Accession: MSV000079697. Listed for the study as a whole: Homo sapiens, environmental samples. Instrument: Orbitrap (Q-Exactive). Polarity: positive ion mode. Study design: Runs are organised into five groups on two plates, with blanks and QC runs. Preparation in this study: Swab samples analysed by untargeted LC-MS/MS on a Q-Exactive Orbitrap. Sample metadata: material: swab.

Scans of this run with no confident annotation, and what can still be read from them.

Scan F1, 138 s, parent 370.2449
m/z 87.0445 I 100 C4H7O2+
m/z 89.0602 I 96 C4H9O2+
m/z 99.0444 I 27 C5H7O2+
m/z 103.0393 I 22 C4H7O3+
m/z 103.0756 I 25 C5H11O2+
m/z 133.0859 I 71
m/z 159.0651 I 79 C7H11O4+
m/z 327.2008 I 23 C14H31O8+
m/z 335.1699 I 21
m/z 370.2408 I 25 C16H36NO8+ precursor
C16H36NO8+; most likely C16H32O8 as [M+NH4]+. No structure assigned.

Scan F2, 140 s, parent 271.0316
m/z 92.0499 I 14 C6H6N+
m/z 108.0447 I 29 C6H6NO+
m/z 135.0803 I 8
m/z 156.0112 I 100 C6H6NO2S+
m/z 165.0696 I 8
m/z 183.0804 I 9
m/z 193.1222 I 8
m/z 195.1013 I 8
m/z 211.0757 I 9
m/z 271.0329 I 12 C9H11N4O2S2+ precursor
[M+H]+ of C9H10N4O2S2; best candidate, uncertain: sulfamethizole, Cc1nnc(NS(=O)(=O)c2ccc(N)cc2)s1.
Possible structures for C9H10N4O2S2 [M+H]+ (probability): sulfamethizole, Cc1nnc(NS(=O)(=O)c2ccc(N)cc2)s1, p=0.63 | Cc1nsc(NS(=O)(=O)c2ccc(N)cc2)n1, p=0.05 | none of these, p=0.32

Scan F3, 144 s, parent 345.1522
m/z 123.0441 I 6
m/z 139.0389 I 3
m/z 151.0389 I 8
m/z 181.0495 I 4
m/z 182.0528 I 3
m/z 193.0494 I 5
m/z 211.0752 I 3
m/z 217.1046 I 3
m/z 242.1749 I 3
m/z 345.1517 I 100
Probably not a sample metabolite as such: calcium adduct ion, CaC14H29N2O3S+.

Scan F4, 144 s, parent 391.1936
m/z 149.0232 I 16 C8H5O3+
m/z 150.0266 I 1
m/z 167.0337 I 2 C8H7O4+
m/z 189.0907 I 1 C12H13O2+
m/z 219.1013 I 4 C13H15O3+
m/z 220.1044 I 1
m/z 331.1721 I 1 C14H28NaO7+
m/z 391.1934 I 100 C16H32NaO9+ precursor
C16H32NaO9+; most likely C16H32O9 as [M+Na]+. No structure assigned. This ion alone may not settle the call.

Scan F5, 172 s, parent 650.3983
m/z 87.0446 I 100 C4H7O2+
m/z 88.0478 I 5
m/z 89.0602 I 31 C4H9O2+
m/z 131.0703 I 5 C6H11O3+
m/z 133.0859 I 19
m/z 177.1121 I 5 C8H17O4+
m/z 219.1225 I 4 C10H19O5+
[M+NH4]+ of C28H56O15; a weak lead is COC(=O)CCOCCOCCOCCOCCOCCOCCOCCOCCOCCOCCOCCOCCO or something close to it.
Possible structures for C28H56O15 [M+NH4]+ (probability): COC(=O)CCOCCOCCOCCOCCOCCOCCOCCOCCOCCOCCOCCOCCO, p=0.39 | CC(=O)OCCOCCOCCOCCOCCOCCOCCOCCOCCOCCOCCOCCOCCO, p=0.06 | none of these, p=0.55

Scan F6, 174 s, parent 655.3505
m/z 89.0602 I 5 C4H9O2+
m/z 181.0494 I 100 C9H9O4+
m/z 199.0597 I 6 C9H11O5+
m/z 279.1378 I 6 C19H19O2+
m/z 325.0909 I 4
m/z 343.1024 I 5 C15H19O9+
m/z 655.3502 I 96 C28H56NaO15+ precursor
C28H56NaO15+; most likely C28H56O15 as [M+Na]+. No structure assigned. This ion alone may not settle the call.

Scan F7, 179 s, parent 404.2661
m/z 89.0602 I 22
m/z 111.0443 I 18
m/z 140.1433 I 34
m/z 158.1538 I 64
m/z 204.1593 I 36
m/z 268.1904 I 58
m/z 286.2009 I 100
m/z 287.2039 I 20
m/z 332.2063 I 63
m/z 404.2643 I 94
Tentative formulas, best first: C20H38NO7+ (score 0.73, explains 84%). Top candidate: [M+H]+ of C20H37NO7. Assuming C20H38NO7+: assigned ions: 332.2063 C16H30NO6+, 286.2009 C15H28NO4+, 268.1904 C15H26NO3+, 204.1593 C10H22NO3+, 158.1538 C9H20NO+, 140.1433 C9H18N+, 111.0443 C6H7O2+, 89.0602 C4H9O2+.

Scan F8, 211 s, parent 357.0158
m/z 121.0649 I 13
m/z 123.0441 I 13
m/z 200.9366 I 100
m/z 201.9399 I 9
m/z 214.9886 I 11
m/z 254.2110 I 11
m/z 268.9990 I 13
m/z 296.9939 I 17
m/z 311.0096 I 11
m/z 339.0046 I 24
Tentative formulas, best first: C9H14N2O9PS+ (score 0.08, explains 81%). Small ions: 121.0649 C8H9O+.

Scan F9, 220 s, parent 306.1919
m/z 97.1015 I 44 C7H13+
m/z 101.0600 I 58 C5H9O2+
m/z 111.0443 I 74 C6H7O2+
m/z 125.0962 I 97
m/z 129.0546 I 60 C6H9O3+
m/z 142.0862 I 16
m/z 143.1066 I 100 C8H15O2+
m/z 147.0650 I 47 C6H11O4+
m/z 253.1428 I 26 C14H21O4+
m/z 289.1631 I 39
[M+NH4]+ of C14H24O6; a weak lead is Mono(2-ethyl-5-carboxypentyl) adipate, CCC(CCCC(=O)O)COC(=O)CCCCC(=O)O or something close to it.
Possible structures for C14H24O6 [M+NH4]+ (probability): Mono(2-ethyl-5-carboxypentyl) adipate, CCC(CCCC(=O)O)COC(=O)CCCCC(=O)O, p=0.11 | 2-hydroxy-2-(4-hydroxyheptyl)-1,3-dioxonane-4,9-dione, CCCC(O)CCCC1(O)OC(=O)CCCCC(=O)O1, p=0.04 | none of these, p=0.85

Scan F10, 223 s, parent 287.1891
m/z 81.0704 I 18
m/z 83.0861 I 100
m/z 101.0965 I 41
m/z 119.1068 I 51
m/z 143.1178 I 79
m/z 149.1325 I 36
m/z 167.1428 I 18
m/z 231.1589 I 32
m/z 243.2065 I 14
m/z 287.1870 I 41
Small ions: 149.1325 C11H17+, 101.0965 C6H13O+, 83.0861 C6H11+, 81.0704 C6H9+.

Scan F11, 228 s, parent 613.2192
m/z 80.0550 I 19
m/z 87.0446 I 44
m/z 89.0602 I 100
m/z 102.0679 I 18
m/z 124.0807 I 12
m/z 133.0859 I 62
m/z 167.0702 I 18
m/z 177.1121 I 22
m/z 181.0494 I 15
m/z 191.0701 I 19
Tentative formulas, best first: C34H33N2O9+ (score 0.17, explains 80%). Small ions: 89.0602 C4H9O2+, 87.0446 C4H7O2+. Possible markers: 89.0602 (polyethylene glycol unit).

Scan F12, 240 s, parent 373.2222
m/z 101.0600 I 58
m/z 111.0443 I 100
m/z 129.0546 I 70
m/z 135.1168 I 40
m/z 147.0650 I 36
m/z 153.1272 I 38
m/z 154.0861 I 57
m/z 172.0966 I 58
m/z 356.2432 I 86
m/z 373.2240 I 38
Small ions: 135.1168 C10H15+, 111.0443 C6H7O2+, 101.0600 C5H9O2+.

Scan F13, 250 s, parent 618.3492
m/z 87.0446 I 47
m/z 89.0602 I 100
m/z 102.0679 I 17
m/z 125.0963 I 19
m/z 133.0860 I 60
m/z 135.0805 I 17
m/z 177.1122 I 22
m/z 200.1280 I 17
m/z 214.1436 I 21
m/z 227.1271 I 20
Tentative formulas, best first: C30H52NO12+ (score 0.83, explains 89%). Top candidate: [M+H]+ of C30H51NO12. Assuming C30H52NO12+: fragment formulas: 227.1271 C12H19O4+, 214.1436 C11H20NO3+, 200.1280 C10H18NO3+, 177.1122 C8H17O4+, 135.0805 C9H11O+, 89.0602 C4H9O2+, 87.0446 C4H7O2+.

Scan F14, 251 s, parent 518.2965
m/z 87.0446 I 56 C4H7O2+
m/z 89.0602 I 100 C4H9O2+
m/z 97.1016 I 48 C7H13+
m/z 99.0445 I 83 C5H7O2+
m/z 100.0761 I 100 C5H10NO+
m/z 107.0870 I 55
m/z 125.0963 I 100
m/z 133.0860 I 62
m/z 189.1122 I 65 C9H17O4+
m/z 227.1311 I 83 C15H17NO+•
C25H44NO10+; most likely C25H43NO10 as [M+H]+. No structure assigned.

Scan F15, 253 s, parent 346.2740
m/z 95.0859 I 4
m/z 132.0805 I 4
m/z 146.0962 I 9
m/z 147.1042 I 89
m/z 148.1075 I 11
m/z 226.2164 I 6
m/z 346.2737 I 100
Tentative formulas, best first: C22H36NO2+ (score 0.82, explains 85%). Top candidate: [M+H]+ of C22H35NO2. Assuming C22H36NO2+: peaks explained: 226.2164 C14H28NO+, 146.0962 C10H12N+, 132.0805 C9H10N+, 95.0859 C7H11+.

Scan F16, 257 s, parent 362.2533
m/z 81.0704 I 33 C6H9+
m/z 93.0703 I 31 C7H9+
m/z 95.0859 I 49 C7H11+
m/z 107.0859 I 30 C8H11+
m/z 109.1015 I 27 C8H13+
m/z 121.1013 I 26 C9H13+
m/z 125.0963 I 29
m/z 133.1028 I 26
m/z 135.0803 I 28 C9H11O+
m/z 167.0702 I 100 C9H11O3+
C18H36NO6+; most likely C18H32O6 as [M+NH4]+. No structure assigned.

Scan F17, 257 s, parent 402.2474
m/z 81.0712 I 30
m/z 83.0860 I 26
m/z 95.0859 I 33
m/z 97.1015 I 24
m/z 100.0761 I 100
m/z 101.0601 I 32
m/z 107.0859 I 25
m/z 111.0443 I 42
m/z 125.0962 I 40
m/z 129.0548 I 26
Tentative formulas, best first: C20H36NO7+ (score 0.87, explains 82%). Top candidate: [M+H]+ of C20H35NO7. Assuming C20H36NO7+: main product ions: 129.0548 C6H9O3+, 111.0443 C6H7O2+, 107.0859 C8H11+, 101.0601 C5H9O2+, 100.0761 C5H10NO+, 97.1015 C7H13+, 95.0859 C7H11+, 83.0860 C6H11+.

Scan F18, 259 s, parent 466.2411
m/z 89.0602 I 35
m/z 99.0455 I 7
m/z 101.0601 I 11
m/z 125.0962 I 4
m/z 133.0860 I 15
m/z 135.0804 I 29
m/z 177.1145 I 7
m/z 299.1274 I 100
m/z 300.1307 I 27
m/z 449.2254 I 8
Small ions: 101.0601 C5H9O2+, 89.0602 C4H9O2+. Possible markers: 89.0602 (polyethylene glycol unit).

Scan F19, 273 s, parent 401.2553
m/z 83.0861 I 27 C6H11+
m/z 101.0601 I 45 C5H9O2+
m/z 111.0443 I 79 C6H7O2+
m/z 129.0546 I 59 C6H9O3+
m/z 147.0651 I 28 C6H11O4+
m/z 154.0861 I 56
m/z 172.0966 I 50
m/z 270.2425 I 22
m/z 384.2746 I 100
m/z 401.2543 I 28 C21H37O7+ precursor
Composition C21H37O7+; not identified further.

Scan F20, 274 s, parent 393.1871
m/z 107.0857 I 39 C8H11+
m/z 109.0650 I 42 C7H9O+
m/z 109.1014 I 31 C8H13+
m/z 121.1012 I 30 C9H13+
m/z 123.0805 I 61 C8H11O+
m/z 125.0962 I 34
m/z 147.0822 I 31
m/z 149.0232 I 42 C8H5O3+
m/z 165.0909 I 100 C10H13O2+
m/z 183.1014 I 45 C10H15O3+
Best ion formula, uncertain: C19H30NaO7+. This ion alone may not settle the call.

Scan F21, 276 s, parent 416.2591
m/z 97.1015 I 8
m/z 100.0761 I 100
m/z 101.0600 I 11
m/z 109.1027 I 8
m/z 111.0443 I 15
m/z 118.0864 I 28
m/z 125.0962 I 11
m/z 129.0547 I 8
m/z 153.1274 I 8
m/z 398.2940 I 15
Small ions: 118.0864 C5H12NO2+, 111.0443 C6H7O2+, 101.0600 C5H9O2+, 100.0761 C5H10NO+, 97.1015 C7H13+.

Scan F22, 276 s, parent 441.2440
m/z 81.0704 I 17 C6H9+
m/z 89.0602 I 16 C4H9O2+
m/z 93.0704 I 17 C7H9+
m/z 95.0860 I 21 C7H11+
m/z 99.0445 I 19 C5H7O2+
m/z 107.0870 I 18
m/z 109.0651 I 14 C7H9O+
m/z 109.1015 I 18 C8H13+
m/z 125.0960 I 16
m/z 441.2462 I 100 C21H38NaO8+ precursor
Best ion formula, uncertain: C21H38NaO8+. This ion alone may not settle the call.

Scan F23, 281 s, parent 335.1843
m/z 95.0860 I 16 C7H11+
m/z 107.0858 I 33 C8H11+
m/z 109.1015 I 32 C8H13+
m/z 125.0961 I 31
m/z 137.0598 I 15 C8H9O2+
m/z 153.0909 I 60 C9H13O2+
m/z 227.0911 I 100 C11H15O5+
m/z 277.1431 I 67 C16H21O4+
m/z 317.1797 I 30
m/z 335.1882 I 45 C19H27O5+ precursor
C19H27O5+; most likely C19H26O5 as [M+H]+. No structure assigned.

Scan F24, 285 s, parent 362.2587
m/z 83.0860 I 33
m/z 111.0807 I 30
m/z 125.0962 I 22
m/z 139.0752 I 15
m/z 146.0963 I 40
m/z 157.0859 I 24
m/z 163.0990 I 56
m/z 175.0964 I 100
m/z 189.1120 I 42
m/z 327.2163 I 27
Small ions: 146.0963 C10H12N+, 111.0807 C7H11O+, 83.0860 C6H11+.

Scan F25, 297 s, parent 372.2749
m/z 93.0703 I 13 C7H9+
m/z 95.0859 I 13 C7H11+
m/z 100.0760 I 39
m/z 111.0443 I 38 C6H7O2+
m/z 128.0707 I 92
m/z 129.0548 I 12 C6H9O3+
m/z 226.2164 I 12 C14H28NO+
m/z 268.2632 I 100 C17H34NO+
m/z 269.2665 I 43
m/z 354.2635 I 20 C20H36NO4+
Best ion formula, uncertain: C20H38NO5+. This scan alone may not settle the call.

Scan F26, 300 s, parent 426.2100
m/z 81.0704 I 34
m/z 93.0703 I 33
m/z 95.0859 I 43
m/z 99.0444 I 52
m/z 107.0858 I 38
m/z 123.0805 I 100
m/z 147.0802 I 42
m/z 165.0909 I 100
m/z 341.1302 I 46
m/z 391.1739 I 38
Tentative formulas, best first: C25H32NO3S+ (score 0.32, explains 94%). Mass differences fit H2O + NH3 to 391.1739. Small ions: 107.0858 C8H11+, 99.0444 C5H7O2+, 95.0859 C7H11+, 93.0703 C7H9+, 81.0704 C6H9+.

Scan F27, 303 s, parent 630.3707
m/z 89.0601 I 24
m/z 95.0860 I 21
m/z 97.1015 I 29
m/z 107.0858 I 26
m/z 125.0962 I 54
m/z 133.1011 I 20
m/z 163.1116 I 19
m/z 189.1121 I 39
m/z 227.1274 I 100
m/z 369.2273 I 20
Small ions: 107.0858 C8H11+, 97.1015 C7H13+, 95.0860 C7H11+, 89.0601 C4H9O2+. Possible markers: 89.0601 (polyethylene glycol unit).

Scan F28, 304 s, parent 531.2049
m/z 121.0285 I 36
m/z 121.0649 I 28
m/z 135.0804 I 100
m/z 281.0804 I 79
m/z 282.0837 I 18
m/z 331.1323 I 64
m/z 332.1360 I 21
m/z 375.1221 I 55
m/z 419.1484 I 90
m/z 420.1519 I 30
Small ions: 121.0649 C8H9O+.

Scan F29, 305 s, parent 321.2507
m/z 81.0704 I 15 C6H9+
m/z 85.1016 I 11 C6H13+
m/z 89.0602 I 56
m/z 95.0859 I 14 C7H11+
m/z 107.0858 I 11 C8H11+
m/z 109.1014 I 12 C8H13+
m/z 133.0859 I 16
m/z 195.1225 I 10
m/z 209.0570 I 12
m/z 321.2507 I 100 C17H34N2NaO2+ precursor
C17H34N2NaO2+; most likely C17H34N2O2 as [M+Na]+. No structure assigned. This ion alone may not settle the call.

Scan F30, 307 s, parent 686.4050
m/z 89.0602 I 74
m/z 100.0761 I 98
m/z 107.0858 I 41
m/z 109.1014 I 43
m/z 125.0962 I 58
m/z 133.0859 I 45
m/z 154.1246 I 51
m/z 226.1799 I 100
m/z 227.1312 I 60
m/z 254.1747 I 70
Small ions: 109.1014 C8H13+, 107.0858 C8H11+, 100.0761 C5H10NO+, 89.0602 C4H9O2+. Possible markers: 89.0602 (polyethylene glycol unit).

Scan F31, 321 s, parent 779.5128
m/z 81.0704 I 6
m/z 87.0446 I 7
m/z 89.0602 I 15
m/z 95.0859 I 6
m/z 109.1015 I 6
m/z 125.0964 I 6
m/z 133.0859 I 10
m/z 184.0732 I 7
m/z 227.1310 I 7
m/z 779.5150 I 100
Small ions: 109.1015 C8H13+, 95.0859 C7H11+, 89.0602 C4H9O2+, 87.0446 C4H7O2+, 81.0704 C6H9+. Possible markers: 89.0602 (polyethylene glycol unit).

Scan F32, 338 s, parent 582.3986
m/z 89.0602 I 57
m/z 95.0860 I 19 C7H11+
m/z 133.0860 I 37
m/z 143.0703 I 20 C7H11O3+
m/z 383.2941 I 51
m/z 384.2975 I 19
m/z 401.3047 I 100 C26H41O3+
m/z 402.3080 I 36
m/z 415.3206 I 24 C27H43O3+
m/z 419.3152 I 48 C26H43O4+
C32H56NO8+; most likely C32H52O8 as [M+NH4]+. No structure assigned.

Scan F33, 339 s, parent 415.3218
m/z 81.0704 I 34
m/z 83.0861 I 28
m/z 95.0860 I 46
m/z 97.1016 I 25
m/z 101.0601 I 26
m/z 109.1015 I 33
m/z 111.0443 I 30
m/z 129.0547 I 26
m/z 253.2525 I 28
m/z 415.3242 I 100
Small ions: 111.0443 C6H7O2+, 109.1015 C8H13+, 101.0601 C5H9O2+, 97.1016 C7H13+, 95.0860 C7H11+, 83.0861 C6H11+, 81.0704 C6H9+.

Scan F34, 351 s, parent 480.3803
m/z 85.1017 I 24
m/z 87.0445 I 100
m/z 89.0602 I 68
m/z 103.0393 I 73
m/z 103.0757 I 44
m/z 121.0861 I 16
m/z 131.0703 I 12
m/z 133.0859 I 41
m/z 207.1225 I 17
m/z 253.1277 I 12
Tentative formulas, best first: C25H55NO5P+ (score 0.36, explains 93%). Small ions: 121.0861 C5H13O3+, 103.0757 C5H11O2+, 103.0393 C4H7O3+, 89.0602 C4H9O2+, 87.0445 C4H7O2+, 85.1017 C6H13+. Possible markers: 89.0602 (polyethylene glycol unit).

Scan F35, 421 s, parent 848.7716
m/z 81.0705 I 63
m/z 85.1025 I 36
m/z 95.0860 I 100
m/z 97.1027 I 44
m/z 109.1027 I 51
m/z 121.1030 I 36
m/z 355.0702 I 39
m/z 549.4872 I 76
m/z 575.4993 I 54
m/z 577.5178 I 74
Composition C53H102NO6+; not identified further. This scan alone may not settle the call.

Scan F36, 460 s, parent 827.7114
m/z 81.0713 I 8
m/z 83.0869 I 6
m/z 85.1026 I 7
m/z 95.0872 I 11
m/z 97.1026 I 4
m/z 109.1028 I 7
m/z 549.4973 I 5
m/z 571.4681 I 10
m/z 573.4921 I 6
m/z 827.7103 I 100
Best ion formula, uncertain: C53H95O6+. This ion alone may not settle the call.
